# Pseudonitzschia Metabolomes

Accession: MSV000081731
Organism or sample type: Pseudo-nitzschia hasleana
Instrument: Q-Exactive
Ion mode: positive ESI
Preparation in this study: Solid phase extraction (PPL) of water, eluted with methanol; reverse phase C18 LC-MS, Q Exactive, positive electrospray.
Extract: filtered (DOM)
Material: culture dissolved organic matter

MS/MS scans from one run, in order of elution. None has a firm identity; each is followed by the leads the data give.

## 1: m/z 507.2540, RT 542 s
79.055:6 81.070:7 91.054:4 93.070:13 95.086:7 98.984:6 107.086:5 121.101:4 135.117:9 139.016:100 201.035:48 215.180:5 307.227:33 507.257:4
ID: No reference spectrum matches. No confident formula. Fragments with one fitting formula: 135.117 C10H15+, 95.086 C7H11+, 93.070 C7H9+, 81.070 C6H9+, 79.055 C6H7+.

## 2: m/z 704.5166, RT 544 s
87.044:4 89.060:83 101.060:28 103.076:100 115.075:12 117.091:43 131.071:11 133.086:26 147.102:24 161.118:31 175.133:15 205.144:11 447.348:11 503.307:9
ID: Likely formula C34H70O13 ([M+NH4]+, ion C34H74NO13+). Class: Organooxygen compounds.
Peak assignments: 503.307: C22H47O12+ | 205.144: C10H21O4+ | 175.133: C9H19O3+ | 161.118: C8H17O3+ | 147.102: C7H15O3+ | 133.086: C6H13O3+ | 131.071: C6H11O3+ | 117.091: C6H13O2+ | 115.075: C6H11O2+ | 103.076: C5H11O2+ | 101.060: C5H9O2+ | 89.060: C4H9O2+ | 87.044: C4H7O2+

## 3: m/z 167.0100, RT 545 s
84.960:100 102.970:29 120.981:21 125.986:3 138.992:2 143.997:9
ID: Likely calcium adduct ion: CaC3H8N2O2Na+.

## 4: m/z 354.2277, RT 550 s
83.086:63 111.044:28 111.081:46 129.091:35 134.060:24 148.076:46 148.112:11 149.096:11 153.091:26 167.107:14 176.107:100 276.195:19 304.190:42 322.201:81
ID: Likely formula C19H31NO5 ([M+H]+, ion C19H32NO5+).
Peak assignments: 322.201: C18H28NO4+ (CH4O lost) | 304.190: C18H26NO3+ (CH6O2 lost) | 276.195: C17H26NO2+ (C2H6O3 lost) | 176.107: C11H14NO+ | 167.107: C10H15O2+ | 153.091: C9H13O2+ | 149.096: C10H13O+ | 148.112: C10H14N+ | 148.076: C9H10NO+ | 134.060: C8H8NO+ | 129.091: C7H13O2+ | 111.081: C7H11O+ | 111.044: C6H7O2+ | 83.086: C6H11+

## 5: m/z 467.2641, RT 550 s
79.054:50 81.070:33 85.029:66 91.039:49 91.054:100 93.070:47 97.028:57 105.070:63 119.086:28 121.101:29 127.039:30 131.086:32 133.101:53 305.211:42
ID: Likely the lipid MGMG 16:4 (C25H40O9, [M+H-H2O]+).
Peak assignments: 305.211: C19H29O3+ | 133.101: C10H13+ | 131.086: C10H11+ | 127.039: C6H7O3+ | 121.101: C9H13+ | 119.086: C9H11+ | 105.070: C8H9+ | 97.028: C5H5O2+ | 93.070: C7H9+ | 91.054: C7H7+ | 91.039: C3H7O3+ | 85.029: C4H5O2+ | 81.070: C6H9+ | 79.054: C6H7+

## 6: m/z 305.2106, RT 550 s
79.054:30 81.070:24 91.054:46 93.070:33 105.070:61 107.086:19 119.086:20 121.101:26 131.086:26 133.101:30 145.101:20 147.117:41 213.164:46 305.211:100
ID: A weak lead: MG 16:4, C19H30O4, [M+H-H2O]+.
Peak assignments: 305.211: precursor | 213.164: C16H21+ (C3H8O3 lost) | 147.117: C11H15+ | 145.101: C11H13+ | 133.101: C10H13+ | 131.086: C10H11+ | 121.101: C9H13+ | 119.086: C9H11+ | 107.086: C8H11+ | 105.070: C8H9+ | 93.070: C7H9+ | 91.054: C7H7+ | 81.070: C6H9+ | 79.054: C6H7+

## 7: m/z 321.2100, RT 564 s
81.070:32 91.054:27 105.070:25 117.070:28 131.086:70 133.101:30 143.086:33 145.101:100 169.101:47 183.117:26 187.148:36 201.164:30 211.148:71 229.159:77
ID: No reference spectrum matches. No confident formula. Fragments with one fitting formula: 145.101 C11H13+, 143.086 C11H11+, 133.101 C10H13+, 131.086 C10H11+, 117.070 C9H9+, 105.070 C8H9+, 91.054 C7H7+, 81.070 C6H9+.

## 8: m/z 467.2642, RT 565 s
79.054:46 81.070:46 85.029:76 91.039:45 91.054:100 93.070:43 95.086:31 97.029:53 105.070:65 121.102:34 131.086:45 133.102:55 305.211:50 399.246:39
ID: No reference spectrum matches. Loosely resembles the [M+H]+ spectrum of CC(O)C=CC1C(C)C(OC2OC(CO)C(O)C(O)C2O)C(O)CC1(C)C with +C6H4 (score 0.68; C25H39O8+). Ranked ion formulas (unconfirmed): C25H39O8+ 0.87. If C25H39O8+: assigned ions: 305.211 C19H29O3+, 133.102 C10H13+, 131.086 C10H11+, 121.102 C9H13+, 105.070 C8H9+, 97.029 C5H5O2+, 95.086 C7H11+, 93.070 C7H9+, 91.054 C7H7+, 91.039 C3H7O3+, 85.029 C4H5O2+, 81.070 C6H9+, 79.054 C6H7+. Mass differences fit C6H10O5 to 305.211.

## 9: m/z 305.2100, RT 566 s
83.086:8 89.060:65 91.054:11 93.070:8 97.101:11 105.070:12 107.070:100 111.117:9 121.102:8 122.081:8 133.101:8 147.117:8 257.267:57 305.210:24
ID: Ion formula probably C19H29O3+. This scan alone may not settle the call.
Peak assignments: 305.210: precursor | 147.117: C11H15+ | 133.101: C10H13+ | 121.102: C9H13+ | 111.117: C8H15+ | 107.070: C4H11O3+ | 105.070: C8H9+ | 97.101: C7H13+ | 93.070: C7H9+ | 91.054: C7H7+ | 83.086: C6H11+

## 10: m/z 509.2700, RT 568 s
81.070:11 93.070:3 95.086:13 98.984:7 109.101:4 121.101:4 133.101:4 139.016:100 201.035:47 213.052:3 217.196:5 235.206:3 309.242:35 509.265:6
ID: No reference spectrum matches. No confident formula. Fragments with one fitting formula: 95.086 C7H11+, 81.070 C6H9+.

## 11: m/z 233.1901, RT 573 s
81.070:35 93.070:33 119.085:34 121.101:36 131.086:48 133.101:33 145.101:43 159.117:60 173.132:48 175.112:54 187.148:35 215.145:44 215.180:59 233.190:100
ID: Composition C16H25O+; not identified further. This scan alone may not settle the call.
Peak assignments: 233.190: precursor | 215.180: C16H23+ (H2O lost) | 187.148: C14H19+ (C2H6O lost) | 175.112: C12H15O+ (C4H10 lost) | 173.132: C13H17+ (C3H8O lost) | 159.117: C12H15+ (C4H10O lost) | 145.101: C11H13+ (C5H12O lost) | 133.101: C10H13+ | 131.086: C10H11+ | 121.101: C9H13+ | 119.085: C9H11+ | 93.070: C7H9+ | 81.070: C6H9+

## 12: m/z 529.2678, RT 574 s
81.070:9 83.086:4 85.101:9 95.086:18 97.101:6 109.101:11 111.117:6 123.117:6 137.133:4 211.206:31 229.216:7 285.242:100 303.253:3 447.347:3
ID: Likely the lipid SQMG 14:0 (C23H44O11S, [M+H]+).
Peak assignments: 285.242: C17H33O3+ | 229.216: C14H29O2+ | 211.206: C14H27O+ | 123.117: C9H15+ | 111.117: C8H15+ | 109.101: C8H13+ | 97.101: C7H13+ | 95.086: C7H11+ | 85.101: C6H13+ | 83.086: C6H11+ | 81.070: C6H9+

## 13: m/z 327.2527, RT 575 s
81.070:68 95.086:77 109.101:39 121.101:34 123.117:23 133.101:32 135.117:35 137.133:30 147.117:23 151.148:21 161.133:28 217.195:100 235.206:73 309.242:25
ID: A weak lead: MG 16:2, C19H34O4, [M+H]+.
Peak assignments: 309.242: C19H33O3+ (H2O lost) | 235.206: C16H27O+ (C3H8O3 lost) | 217.195: C16H25+ | 161.133: C12H17+ | 151.148: C11H19+ | 147.117: C11H15+ | 137.133: C10H17+ | 135.117: C10H15+ | 133.101: C10H13+ | 123.117: C9H15+ | 121.101: C9H13+ | 109.101: C8H13+ | 95.086: C7H11+ | 81.070: C6H9+

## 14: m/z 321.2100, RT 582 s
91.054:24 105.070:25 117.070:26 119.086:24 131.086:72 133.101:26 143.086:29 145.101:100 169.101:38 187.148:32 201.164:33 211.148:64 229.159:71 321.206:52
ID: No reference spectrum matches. No confident formula. Fragments with one fitting formula: 145.101 C11H13+, 143.086 C11H11+, 133.101 C10H13+, 131.086 C10H11+, 119.086 C9H11+, 117.070 C9H9+, 105.070 C8H9+, 91.054 C7H7+.

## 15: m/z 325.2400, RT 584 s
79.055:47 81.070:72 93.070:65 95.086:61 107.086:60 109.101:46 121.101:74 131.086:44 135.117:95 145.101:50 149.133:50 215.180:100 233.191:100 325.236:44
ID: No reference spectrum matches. No confident formula. Fragments with one fitting formula: 149.133 C11H17+, 135.117 C10H15+, 121.101 C9H13+, 109.101 C8H13+, 107.086 C8H11+, 95.086 C7H11+, 93.070 C7H9+, 81.070 C6H9+, 79.055 C6H7+.

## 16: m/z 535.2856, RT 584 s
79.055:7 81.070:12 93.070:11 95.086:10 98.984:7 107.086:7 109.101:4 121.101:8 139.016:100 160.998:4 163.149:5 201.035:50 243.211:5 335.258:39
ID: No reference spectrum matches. Ranked ion formulas (unconfirmed): C26H48O7PS+ 0.09. Fragments with one fitting formula: 163.149 C12H19+, 121.101 C9H13+, 107.086 C8H11+, 95.086 C7H11+, 93.070 C7H9+, 81.070 C6H9+, 79.055 C6H7+.

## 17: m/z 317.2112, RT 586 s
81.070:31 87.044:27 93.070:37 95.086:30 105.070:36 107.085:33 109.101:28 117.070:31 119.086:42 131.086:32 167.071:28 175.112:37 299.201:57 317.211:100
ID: Likely formula C20H28O3 ([M+H]+, ion C20H29O3+).
Possible structures for C20H28O3 [M+H]+ (probability): hydroxyretinoate, CC(C=CC1=C(C)C(O)CCC1(C)C)=CC=CC(C)=CC(=O)O (0.39) | 5,6-epoxyretinoate, CC(C=CC12OC1(C)CCCC2(C)C)=CC=CC(C)=CC(=O)O (0.08) | 18-hydroxyretinoate, CC(C=CC1=C(CO)CCCC1(C)C)=CC=CC(C)=CC(=O)O (0.07) | CCC=CCC=CC=CC=CC(O)C1CC=CCCCC(=O)O1 (0.06) | not listed (0.40)
Peak assignments: 317.211: precursor | 299.201: C20H27O2+ (H2O lost) | 175.112: C12H15O+ | 167.071: C9H11O3+ | 131.086: C10H11+ | 119.086: C9H11+ | 117.070: C9H9+ | 109.101: C8H13+ | 107.085: C8H11+ | 105.070: C8H9+ | 95.086: C7H11+ | 93.070: C7H9+ | 87.044: C4H7O2+ | 81.070: C6H9+

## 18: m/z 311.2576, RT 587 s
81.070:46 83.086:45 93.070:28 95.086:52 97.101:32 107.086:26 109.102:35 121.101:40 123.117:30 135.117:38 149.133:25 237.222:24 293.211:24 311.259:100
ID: Composition C19H35O3+; not identified further.
Peak assignments: 311.259: precursor | 237.222: C16H29O+ (C3H6O2 lost) | 149.133: C11H17+ | 135.117: C10H15+ | 123.117: C9H15+ | 121.101: C9H13+ | 109.102: C8H13+ | 107.086: C8H11+ | 97.101: C7H13+ | 95.086: C7H11+ | 93.070: C7H9+ | 83.086: C6H11+ | 81.070: C6H9+

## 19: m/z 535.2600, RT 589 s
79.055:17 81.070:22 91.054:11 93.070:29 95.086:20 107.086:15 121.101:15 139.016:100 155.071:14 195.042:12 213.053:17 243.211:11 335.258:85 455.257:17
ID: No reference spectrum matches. No confident formula. Fragments with one fitting formula: 155.071 C8H11O3+, 121.101 C9H13+, 107.086 C8H11+, 95.086 C7H11+, 93.070 C7H9+, 91.054 C7H7+, 81.070 C6H9+, 79.055 C6H7+.

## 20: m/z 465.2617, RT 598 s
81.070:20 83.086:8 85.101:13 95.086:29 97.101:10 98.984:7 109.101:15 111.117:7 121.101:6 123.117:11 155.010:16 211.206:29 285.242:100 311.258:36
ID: A weak lead: LPG 16:1, C22H43O9P, [M+H-H2O]+.
Peak assignments: 311.258: C19H35O3+ | 285.242: C17H33O3+ | 211.206: C14H27O+ | 155.010: C3H8O5P+ | 123.117: C9H15+ | 121.101: C9H13+ | 111.117: C8H15+ | 109.101: C8H13+ | 98.984: H4O4P+ | 97.101: C7H13+ | 95.086: C7H11+ | 85.101: C6H13+ | 83.086: C6H11+ | 81.070: C6H9+

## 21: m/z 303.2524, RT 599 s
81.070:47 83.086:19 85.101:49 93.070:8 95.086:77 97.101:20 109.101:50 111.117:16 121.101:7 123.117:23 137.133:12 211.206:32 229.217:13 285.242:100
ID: A weak lead: MG 14:0, C17H34O4, [M+H]+.
Peak assignments: 285.242: C17H33O3+ (H2O lost) | 229.217: C14H29O2+ (C3H6O2 lost) | 211.206: C14H27O+ (C3H8O3 lost) | 137.133: C10H17+ | 123.117: C9H15+ | 121.101: C9H13+ | 111.117: C8H15+ | 109.101: C8H13+ | 97.101: C7H13+ | 95.086: C7H11+ | 93.070: C7H9+ | 85.101: C6H13+ | 83.086: C6H11+ | 81.070: C6H9+

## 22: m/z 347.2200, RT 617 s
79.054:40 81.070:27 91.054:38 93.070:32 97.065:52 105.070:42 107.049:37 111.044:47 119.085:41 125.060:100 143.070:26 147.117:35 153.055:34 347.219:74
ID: Likely formula C21H30O4 ([M+H]+, ion C21H31O4+).
Peak assignments: 347.219: precursor | 153.055: C8H9O3+ | 147.117: C11H15+ | 143.070: C7H11O3+ | 125.060: C7H9O2+ | 119.085: C9H11+ | 111.044: C6H7O2+ | 107.049: C7H7O+ | 105.070: C8H9+ | 97.065: C6H9O+ | 93.070: C7H9+ | 91.054: C7H7+ | 81.070: C6H9+ | 79.054: C6H7+

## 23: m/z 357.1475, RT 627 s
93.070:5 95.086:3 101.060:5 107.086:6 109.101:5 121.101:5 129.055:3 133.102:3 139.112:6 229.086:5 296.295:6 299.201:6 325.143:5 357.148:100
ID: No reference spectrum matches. No confident formula. Fragments with one fitting formula: 139.112 C9H15O+, 133.102 C10H13+, 129.055 C6H9O3+, 121.101 C9H13+, 109.101 C8H13+, 107.086 C8H11+, 101.060 C5H9O2+, 95.086 C7H11+, 93.070 C7H9+.

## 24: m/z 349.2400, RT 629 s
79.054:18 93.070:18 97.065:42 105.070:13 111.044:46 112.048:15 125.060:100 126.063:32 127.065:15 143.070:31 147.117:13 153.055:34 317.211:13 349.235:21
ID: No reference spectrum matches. No confident formula. Fragments with one fitting formula: 147.117 C11H15+, 143.070 C7H11O3+, 125.060 C7H9O2+, 111.044 C6H7O2+, 105.070 C8H9+, 97.065 C6H9O+, 93.070 C7H9+, 79.054 C6H7+.

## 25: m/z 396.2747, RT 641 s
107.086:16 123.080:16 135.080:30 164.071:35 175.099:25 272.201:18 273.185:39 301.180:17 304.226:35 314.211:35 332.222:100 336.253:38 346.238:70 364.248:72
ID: Likely formula C22H37NO5 ([M+H]+, ion C22H38NO5+).
Peak assignments: 364.248: C21H34NO4+ (CH4O lost) | 346.238: C21H32NO3+ (CH6O2 lost) | 336.253: C20H34NO3+ (C2H4O2 lost) | 332.222: C20H30NO3+ (C2H8O2 lost) | 314.211: C20H28NO2+ (C2H10O3 lost) | 304.226: C19H30NO2+ (C3H8O3 lost) | 301.180: C19H25O3+ (C3H13NO2 lost) | 175.099: C11H13NO+• | 164.071: C9H10NO2+ | 135.080: C9H11O+ | 123.080: C8H11O+ | 107.086: C8H11+

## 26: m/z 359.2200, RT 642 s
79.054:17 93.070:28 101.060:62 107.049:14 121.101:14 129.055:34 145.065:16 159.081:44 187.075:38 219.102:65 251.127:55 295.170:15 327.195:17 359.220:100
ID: Ion formula probably C20H32NaO4+. Another ion of the same compound would help confirm this.
Peak assignments: 359.220: precursor | 251.127: C14H19O4+ | 219.102: C13H15O3+ | 187.075: C12H11O2+ | 159.081: C11H11O+ | 145.065: C10H9O+ | 129.055: C6H9O3+ | 121.101: C9H13+ | 107.049: C7H7O+ | 101.060: C5H9O2+ | 93.070: C7H9+ | 79.054: C6H7+

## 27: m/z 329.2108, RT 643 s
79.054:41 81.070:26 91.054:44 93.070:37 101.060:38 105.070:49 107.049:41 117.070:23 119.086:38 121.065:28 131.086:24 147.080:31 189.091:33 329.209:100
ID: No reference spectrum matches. Ranked ion formulas (unconfirmed): C21H29O3+ 0.89. If C21H29O3+: peaks explained: 189.091 C12H13O2+, 147.080 C10H11O+, 131.086 C10H11+, 121.065 C8H9O+, 119.086 C9H11+, 117.070 C9H9+, 107.049 C7H7O+, 105.070 C8H9+, 101.060 C5H9O2+, 93.070 C7H9+, 91.054 C7H7+, 81.070 C6H9+, 79.054 C6H7+.

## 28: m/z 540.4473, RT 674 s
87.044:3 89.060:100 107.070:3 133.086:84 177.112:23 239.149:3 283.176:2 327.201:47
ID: Tentatively CCCCCCCCCCCCCCOCCOCCOCCOCCOCCOCCOCCO or a related isomer (C28H58O8, [M+NH4]+). Class: Organooxygen compounds.
Possible structures for C28H58O8 [M+NH4]+ (probability): CCCCCCCCCCCCCCOCCOCCOCCOCCOCCOCCOCCO (0.61) | not listed (0.39)
Peak assignments: 327.201: C14H31O8+

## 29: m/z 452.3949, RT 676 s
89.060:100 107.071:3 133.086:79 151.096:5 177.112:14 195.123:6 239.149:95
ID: [M+NH4]+ of C24H50O6; probably CCCCCCCCCCCCCCOCCOCCOCCOCCOCCO or a near isomer. Class: Organooxygen compounds.
Possible structures for C24H50O6 [M+NH4]+ (probability): CCCCCCCCCCCCCCOCCOCCOCCOCCOCCO (0.75) | not listed (0.25)
Peak assignments: 239.149: C10H23O6+ | 195.123: C8H19O5+ | 151.096: C6H15O4+
